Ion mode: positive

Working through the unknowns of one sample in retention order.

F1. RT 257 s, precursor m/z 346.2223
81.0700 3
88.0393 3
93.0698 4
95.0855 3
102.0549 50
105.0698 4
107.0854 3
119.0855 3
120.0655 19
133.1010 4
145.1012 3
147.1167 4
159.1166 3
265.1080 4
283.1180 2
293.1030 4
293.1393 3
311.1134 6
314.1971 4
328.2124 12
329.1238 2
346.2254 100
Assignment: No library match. No confident formula. Small ions: 120.0655 C4H10NO3+, 119.0855 C9H11+, 107.0854 C8H11+, 105.0698 C8H9+, 102.0549 C4H8NO2+, 95.0855 C7H11+, 93.0698 C7H9+, 88.0393 C3H6NO2+, 81.0700 C6H9+.

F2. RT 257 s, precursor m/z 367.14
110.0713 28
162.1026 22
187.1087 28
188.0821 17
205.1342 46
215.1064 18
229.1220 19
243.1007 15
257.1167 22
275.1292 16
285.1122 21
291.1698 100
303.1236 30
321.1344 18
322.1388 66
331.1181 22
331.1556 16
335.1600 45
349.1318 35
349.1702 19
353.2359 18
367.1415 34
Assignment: Likely metal adduct ion.

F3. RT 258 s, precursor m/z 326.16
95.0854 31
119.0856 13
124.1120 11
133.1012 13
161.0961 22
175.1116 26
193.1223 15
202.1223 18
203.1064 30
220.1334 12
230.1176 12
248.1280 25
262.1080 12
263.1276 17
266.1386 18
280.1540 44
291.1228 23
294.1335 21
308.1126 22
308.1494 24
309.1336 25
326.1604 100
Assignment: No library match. No confident formula. Small ions: 124.1120 C8H14N+, 119.0856 C9H11+, 95.0854 C7H11+.

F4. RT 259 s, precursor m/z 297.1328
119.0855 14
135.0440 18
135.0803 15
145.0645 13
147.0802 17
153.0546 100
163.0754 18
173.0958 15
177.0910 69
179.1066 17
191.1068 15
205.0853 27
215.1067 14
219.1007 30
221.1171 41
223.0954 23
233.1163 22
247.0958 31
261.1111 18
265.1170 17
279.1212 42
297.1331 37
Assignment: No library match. No confident formula. Small ions: 153.0546 C8H9O3+, 135.0803 C9H11O+, 119.0855 C9H11+.

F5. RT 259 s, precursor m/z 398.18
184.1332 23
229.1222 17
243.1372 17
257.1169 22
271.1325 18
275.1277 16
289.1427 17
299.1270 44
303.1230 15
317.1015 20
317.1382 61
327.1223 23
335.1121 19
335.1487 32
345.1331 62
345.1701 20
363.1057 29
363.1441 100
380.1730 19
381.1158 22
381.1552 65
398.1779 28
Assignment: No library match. No confident formula.

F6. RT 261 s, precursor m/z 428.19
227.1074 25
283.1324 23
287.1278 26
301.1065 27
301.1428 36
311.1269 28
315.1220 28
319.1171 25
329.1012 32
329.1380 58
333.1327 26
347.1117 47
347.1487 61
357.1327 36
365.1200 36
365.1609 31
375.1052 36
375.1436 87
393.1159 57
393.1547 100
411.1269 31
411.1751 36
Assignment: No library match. No confident formula.

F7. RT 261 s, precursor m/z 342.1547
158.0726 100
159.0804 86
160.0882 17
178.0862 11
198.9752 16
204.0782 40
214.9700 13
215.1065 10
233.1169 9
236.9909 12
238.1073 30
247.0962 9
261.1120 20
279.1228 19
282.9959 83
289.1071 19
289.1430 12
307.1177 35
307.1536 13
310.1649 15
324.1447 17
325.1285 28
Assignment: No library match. No confident formula.

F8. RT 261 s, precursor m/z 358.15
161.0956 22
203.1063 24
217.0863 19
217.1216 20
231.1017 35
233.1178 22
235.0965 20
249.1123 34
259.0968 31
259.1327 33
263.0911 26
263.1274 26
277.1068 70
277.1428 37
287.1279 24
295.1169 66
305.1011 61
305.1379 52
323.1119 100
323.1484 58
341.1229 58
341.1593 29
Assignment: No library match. No confident formula. Small ions: 161.0956 C11H13O+.

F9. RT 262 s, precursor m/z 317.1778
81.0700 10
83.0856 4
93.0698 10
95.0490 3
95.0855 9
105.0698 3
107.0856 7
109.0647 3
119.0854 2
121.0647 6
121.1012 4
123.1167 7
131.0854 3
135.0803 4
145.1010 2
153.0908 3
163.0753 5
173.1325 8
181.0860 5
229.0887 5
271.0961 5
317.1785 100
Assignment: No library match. No confident formula. Small ions: 173.1325 C13H17+, 153.0908 C9H13O2+, 131.0854 C10H11+, 123.1167 C9H15+, 121.1012 C9H13+, 119.0854 C9H11+, 109.0647 C7H9O+, 107.0856 C8H11+, 105.0698 C8H9+, 95.0855 C7H11+, 95.0490 C6H7O+, 93.0698 C7H9+, 83.0856 C6H11+, 81.0700 C6H9+.

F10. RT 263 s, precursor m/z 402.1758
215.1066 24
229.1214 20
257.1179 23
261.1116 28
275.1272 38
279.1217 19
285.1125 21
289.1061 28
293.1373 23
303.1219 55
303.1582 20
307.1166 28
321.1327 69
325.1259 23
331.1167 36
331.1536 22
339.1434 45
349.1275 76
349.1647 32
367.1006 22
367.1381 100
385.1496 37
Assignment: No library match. No confident formula.

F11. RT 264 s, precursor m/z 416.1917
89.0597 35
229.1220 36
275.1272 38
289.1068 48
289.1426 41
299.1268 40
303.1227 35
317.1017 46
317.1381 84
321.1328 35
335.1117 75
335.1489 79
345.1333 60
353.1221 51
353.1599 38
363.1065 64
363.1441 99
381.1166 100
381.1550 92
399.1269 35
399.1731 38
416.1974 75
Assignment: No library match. No confident formula. Small ions: 89.0597 C4H9O2+.

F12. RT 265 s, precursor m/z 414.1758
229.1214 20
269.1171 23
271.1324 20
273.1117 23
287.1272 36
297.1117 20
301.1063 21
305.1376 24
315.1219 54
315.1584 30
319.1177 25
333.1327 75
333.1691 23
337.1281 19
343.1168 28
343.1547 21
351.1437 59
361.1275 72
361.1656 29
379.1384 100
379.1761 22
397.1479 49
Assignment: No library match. No confident formula.

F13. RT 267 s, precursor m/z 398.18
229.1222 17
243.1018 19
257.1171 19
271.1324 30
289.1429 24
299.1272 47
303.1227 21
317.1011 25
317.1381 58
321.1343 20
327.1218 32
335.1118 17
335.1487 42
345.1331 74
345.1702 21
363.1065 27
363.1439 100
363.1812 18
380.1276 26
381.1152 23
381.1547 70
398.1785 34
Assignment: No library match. No confident formula.

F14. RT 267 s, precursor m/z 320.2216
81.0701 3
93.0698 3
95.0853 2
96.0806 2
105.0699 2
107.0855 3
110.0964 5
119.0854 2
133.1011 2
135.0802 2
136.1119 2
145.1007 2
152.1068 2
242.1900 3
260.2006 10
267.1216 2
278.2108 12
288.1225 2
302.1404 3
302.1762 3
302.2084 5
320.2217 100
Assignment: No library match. No confident formula. Small ions: 152.1068 C9H14NO+, 136.1119 C9H14N+, 135.0802 C9H11O+, 119.0854 C9H11+, 110.0964 C7H12N+, 107.0855 C8H11+, 105.0699 C8H9+, 96.0806 C6H10N+, 95.0853 C7H11+, 93.0698 C7H9+, 81.0701 C6H9+.

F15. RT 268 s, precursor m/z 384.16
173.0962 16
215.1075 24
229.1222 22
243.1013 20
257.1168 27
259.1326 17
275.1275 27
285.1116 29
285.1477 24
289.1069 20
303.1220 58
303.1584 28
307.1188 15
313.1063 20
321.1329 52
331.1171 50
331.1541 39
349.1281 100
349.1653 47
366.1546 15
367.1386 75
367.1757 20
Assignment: Probably not a sample metabolite as such: calcium adduct ion, CaC13H32N2O6S+.
